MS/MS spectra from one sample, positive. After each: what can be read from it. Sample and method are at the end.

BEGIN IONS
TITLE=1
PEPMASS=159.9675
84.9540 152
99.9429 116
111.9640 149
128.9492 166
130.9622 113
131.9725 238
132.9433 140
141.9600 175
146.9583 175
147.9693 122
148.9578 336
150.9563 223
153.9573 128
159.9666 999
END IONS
Likely inorganic or metal-containing ion. This scan alone may not settle the call. Retention time: 7.6 min.

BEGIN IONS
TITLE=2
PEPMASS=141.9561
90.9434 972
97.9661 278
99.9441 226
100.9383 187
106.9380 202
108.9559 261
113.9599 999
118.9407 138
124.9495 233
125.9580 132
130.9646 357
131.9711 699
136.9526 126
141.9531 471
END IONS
Likely inorganic or metal-containing ion. Retention time: 7.6 min.

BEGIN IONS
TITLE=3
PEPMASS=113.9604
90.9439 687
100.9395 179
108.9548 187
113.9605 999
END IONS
Likely inorganic or metal-containing ion. Retention time: 7.6 min.

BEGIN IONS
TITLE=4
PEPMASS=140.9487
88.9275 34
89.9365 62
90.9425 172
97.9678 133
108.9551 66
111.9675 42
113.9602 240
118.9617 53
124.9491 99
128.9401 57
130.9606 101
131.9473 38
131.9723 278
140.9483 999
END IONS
Likely inorganic or metal-containing ion. Retention time: 7.6 min.

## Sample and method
Mass spectrometer: maXis
Run type: blank
Study: DrugMetabolism
MassIVE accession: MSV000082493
